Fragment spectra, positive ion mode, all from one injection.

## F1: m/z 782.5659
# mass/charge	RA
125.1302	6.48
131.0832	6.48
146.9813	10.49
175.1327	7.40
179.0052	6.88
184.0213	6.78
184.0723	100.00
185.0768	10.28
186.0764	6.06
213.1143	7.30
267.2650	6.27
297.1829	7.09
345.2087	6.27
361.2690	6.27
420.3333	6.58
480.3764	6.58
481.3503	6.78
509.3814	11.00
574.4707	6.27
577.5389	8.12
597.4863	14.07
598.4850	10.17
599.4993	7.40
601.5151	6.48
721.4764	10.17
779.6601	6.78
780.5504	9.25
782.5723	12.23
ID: Likely the lipid PC 36:4 (C44H80NO8P, [M+H]+). Retention time: 712 s.
Fragment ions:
175.1327 C9H19O3+
267.2650 C18H35O+
480.3764 C25H55NO5P+
599.4993 C39H67O4+
601.5151 C39H69O4+
782.5723 C44H81NO8P+ (precursor)

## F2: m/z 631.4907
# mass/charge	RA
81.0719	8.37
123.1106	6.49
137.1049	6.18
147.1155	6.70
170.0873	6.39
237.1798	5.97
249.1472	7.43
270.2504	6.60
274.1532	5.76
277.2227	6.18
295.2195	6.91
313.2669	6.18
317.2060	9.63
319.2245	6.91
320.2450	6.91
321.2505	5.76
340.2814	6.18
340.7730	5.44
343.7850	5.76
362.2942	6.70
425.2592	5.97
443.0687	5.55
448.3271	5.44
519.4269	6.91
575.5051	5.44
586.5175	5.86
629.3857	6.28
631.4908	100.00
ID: Best ion formula, uncertain: C39H67O6+. A better scan would help confirm this. Retention time: 697 s.

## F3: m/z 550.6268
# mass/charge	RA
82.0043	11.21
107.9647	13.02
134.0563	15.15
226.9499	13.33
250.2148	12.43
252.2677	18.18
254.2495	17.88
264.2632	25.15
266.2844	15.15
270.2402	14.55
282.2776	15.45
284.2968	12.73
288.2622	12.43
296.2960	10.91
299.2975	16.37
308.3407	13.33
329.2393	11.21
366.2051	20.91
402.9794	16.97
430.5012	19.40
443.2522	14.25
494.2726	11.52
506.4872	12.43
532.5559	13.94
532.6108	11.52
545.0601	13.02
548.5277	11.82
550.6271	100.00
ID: Best ion formula, uncertain: C38H80N+. Some main peaks are unassigned, so the spectrum may be mixed. Retention time: 709 s.

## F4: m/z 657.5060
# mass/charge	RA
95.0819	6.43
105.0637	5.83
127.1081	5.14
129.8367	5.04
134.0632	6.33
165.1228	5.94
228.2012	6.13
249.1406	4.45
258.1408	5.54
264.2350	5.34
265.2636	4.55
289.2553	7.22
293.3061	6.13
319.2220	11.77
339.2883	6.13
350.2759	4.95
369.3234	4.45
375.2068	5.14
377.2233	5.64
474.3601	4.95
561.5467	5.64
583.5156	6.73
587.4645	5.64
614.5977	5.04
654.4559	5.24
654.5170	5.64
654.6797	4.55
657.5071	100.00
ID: Best ion formula, uncertain: C39H70NaO6+. Another ion of the same compound would help confirm this. Retention time: 709 s.

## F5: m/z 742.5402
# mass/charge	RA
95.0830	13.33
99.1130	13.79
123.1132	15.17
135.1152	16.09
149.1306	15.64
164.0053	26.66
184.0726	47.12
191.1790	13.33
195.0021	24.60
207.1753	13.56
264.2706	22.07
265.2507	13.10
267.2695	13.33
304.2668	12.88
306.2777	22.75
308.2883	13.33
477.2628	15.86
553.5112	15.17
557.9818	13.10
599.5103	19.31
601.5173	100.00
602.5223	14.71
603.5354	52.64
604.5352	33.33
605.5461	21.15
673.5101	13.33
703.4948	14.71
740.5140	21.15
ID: Best ion formula, uncertain: C41H77NO8P+. Class: Glycerophospholipids. Retention time: 712 s.
Fragment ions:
135.1152 C10H15+
149.1306 C11H17+
191.1790 C14H23+
207.1753 C14H23O+
265.2507 C18H33O+
267.2695 C18H35O+
306.2777 C20H36NO+
477.2628 C23H42O8P+
601.5173 C39H69O4+
603.5354 C39H71O4+
605.5461 C39H73O4+
673.5101 C38H74O7P+

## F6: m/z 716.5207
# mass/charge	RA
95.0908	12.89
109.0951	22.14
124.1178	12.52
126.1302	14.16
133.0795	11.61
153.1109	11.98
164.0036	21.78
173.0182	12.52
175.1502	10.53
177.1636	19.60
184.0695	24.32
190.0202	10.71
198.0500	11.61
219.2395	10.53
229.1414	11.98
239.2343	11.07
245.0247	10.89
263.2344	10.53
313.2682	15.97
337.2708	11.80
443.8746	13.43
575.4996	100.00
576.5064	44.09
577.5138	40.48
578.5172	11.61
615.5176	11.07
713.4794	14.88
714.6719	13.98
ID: Ion formula C39H75NO8P+; adduct and structure open. Retention time: 702 s.

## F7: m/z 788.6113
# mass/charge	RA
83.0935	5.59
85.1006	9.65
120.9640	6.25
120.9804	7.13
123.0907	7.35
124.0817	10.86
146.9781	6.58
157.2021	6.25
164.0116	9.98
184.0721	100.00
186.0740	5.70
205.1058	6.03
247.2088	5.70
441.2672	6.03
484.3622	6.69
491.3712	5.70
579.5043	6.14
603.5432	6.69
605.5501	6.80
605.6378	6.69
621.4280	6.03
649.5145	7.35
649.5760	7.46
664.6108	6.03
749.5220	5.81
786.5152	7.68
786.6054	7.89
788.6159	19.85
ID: A weak lead: PC 36:1, C44H86NO8P, [M+H]+. Retention time: 768 s.
Fragment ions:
85.1006 C6H13+
205.1058 C9H17O5+
579.5043 C33H72O5P+
605.5501 C39H73O4+
649.5145 C36H74O7P+
649.5760 C41H77O5+
788.6159 C44H87NO8P+ (precursor)

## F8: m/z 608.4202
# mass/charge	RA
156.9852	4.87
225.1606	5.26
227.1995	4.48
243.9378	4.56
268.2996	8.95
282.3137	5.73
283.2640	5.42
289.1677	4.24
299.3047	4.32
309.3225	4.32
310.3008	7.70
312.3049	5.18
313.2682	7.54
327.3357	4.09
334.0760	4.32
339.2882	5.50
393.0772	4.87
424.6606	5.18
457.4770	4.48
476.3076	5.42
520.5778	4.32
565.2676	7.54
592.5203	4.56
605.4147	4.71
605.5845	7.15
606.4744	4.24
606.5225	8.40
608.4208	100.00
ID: Best ion formula, uncertain: C38H55N3NaO2+. Another ion of the same compound would help confirm this. Retention time: 706 s.

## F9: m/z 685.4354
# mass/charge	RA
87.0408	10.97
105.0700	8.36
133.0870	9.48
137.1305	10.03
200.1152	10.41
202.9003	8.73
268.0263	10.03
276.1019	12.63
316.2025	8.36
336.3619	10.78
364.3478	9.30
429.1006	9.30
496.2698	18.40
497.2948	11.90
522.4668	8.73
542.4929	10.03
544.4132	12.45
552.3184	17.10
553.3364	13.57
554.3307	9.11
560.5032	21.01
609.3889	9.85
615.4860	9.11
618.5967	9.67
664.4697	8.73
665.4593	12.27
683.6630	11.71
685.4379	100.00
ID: Ion formula C42H63NaO4P+; adduct and structure open. Another ion of the same compound would help confirm this. Retention time: 771 s.

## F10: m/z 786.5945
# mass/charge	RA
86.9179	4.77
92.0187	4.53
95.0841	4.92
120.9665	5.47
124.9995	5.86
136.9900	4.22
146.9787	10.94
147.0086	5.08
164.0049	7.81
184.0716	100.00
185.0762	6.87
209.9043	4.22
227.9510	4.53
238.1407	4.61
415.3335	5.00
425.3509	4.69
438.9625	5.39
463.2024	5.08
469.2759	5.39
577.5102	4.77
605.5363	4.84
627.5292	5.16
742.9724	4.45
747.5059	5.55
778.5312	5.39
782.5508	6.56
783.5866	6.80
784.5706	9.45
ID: Best ion formula, uncertain: C44H85NO8P+. Class: Glycerophospholipids. Retention time: 726 s.
Fragment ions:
95.0841 C7H11+
124.9995 C2H6O4P+

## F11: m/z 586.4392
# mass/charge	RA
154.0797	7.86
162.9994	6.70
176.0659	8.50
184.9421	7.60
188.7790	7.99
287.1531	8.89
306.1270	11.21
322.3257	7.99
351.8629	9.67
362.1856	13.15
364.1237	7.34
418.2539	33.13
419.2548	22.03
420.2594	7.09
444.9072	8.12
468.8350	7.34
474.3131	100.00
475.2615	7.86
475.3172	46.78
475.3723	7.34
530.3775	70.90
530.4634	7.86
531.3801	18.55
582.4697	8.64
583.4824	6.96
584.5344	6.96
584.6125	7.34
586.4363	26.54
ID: Best ion formula, uncertain: C38H56N3O2+. A better scan would help confirm this. Retention time: 706 s.
Fragment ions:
287.1531 C20H19N2+
306.1270 C23H16N+
362.1856 C22H24N3O2+
474.3131 C30H40N3O2+
586.4363 C38H56N3O2+ (precursor)

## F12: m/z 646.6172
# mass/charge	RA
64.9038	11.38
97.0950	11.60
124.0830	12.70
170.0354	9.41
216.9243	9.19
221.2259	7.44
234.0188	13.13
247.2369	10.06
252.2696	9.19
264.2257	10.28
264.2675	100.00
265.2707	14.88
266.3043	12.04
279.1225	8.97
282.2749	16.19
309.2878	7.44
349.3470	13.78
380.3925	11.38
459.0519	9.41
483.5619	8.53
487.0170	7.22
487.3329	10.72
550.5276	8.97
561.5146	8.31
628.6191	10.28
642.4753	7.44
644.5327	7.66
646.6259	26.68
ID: Tentative formulas, best first: C42H80NO3+ 0.12. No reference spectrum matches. Retention time: 769 s.

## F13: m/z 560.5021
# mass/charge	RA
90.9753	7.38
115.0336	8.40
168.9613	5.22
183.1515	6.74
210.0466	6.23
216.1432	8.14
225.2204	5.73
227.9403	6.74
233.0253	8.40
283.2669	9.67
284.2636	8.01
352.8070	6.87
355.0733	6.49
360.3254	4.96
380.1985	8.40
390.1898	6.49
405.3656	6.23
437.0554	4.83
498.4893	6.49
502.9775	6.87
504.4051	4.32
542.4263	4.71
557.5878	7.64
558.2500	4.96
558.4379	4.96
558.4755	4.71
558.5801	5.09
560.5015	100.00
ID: Ion formula C34H67NNaO3+; adduct and structure open. Another ion of the same compound would help confirm this. Retention time: 751 s.

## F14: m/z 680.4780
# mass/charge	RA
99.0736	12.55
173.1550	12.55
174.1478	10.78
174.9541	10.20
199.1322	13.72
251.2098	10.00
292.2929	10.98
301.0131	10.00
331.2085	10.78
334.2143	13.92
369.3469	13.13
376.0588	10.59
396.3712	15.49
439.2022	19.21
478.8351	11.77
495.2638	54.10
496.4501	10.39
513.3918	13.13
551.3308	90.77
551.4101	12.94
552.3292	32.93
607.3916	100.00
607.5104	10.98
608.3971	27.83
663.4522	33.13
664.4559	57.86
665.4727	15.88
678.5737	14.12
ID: [M+NH4]+ of C42H63O4P; a weak lead is Tris(2,4-di-tert-butylphenyl)phosphate, CC(C)(C)c1ccc(OP(=O)(Oc2ccc(C(C)(C)C)cc2C(C)(C)C)Oc2ccc(C(C)(C)C)cc2C(C)(C)C)c(C(C)(C)C)c1 or something close to it. Retention time: 771 s.
Possible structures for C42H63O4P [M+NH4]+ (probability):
Tris(2,4-di-tert-butylphenyl)phosphate, CC(C)(C)c1ccc(OP(=O)(Oc2ccc(C(C)(C)C)cc2C(C)(C)C)Oc2ccc(C(C)(C)C)cc2C(C)(C)C)c(C(C)(C)C)c1, p=43%
other, p=57%
Fragment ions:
439.2022 C26H32O4P+
495.2638 C30H40O4P+
496.4501 C34H58NO+
551.3308 C34H48O4P+
607.3916 C38H56O4P+
663.4522 C42H64O4P+

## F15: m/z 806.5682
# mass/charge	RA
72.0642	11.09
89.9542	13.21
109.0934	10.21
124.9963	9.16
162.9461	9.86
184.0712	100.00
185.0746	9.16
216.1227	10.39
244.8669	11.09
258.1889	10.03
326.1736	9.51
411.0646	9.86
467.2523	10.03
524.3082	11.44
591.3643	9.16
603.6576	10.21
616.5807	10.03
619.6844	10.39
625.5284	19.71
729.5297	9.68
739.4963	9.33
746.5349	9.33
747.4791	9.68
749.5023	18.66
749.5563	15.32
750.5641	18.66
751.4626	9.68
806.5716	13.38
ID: Likely the lipid PC 38:6 (C46H80NO8P, [M+H]+). Retention time: 705 s.
Fragment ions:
216.1227 C10H18NO4+
467.2523 C25H40O6P+
524.3082 C28H47NO6P+
806.5716 C46H81NO8P+ (precursor)

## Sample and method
Source given for the study: Homo sapiens
Acquired on: maXis
Study design: Cultured microbial communities from cystic fibrosis sputum were grown in tubes and sectioned along an oxygen gradient. Tubes were treated with antibiotics (tobramycin) or left untreated, and sections were profiled by LC-MS.
Preparation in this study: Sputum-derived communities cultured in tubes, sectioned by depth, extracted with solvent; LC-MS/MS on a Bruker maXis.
Material: sputum culture section
Project: 3D WinCF Tubes
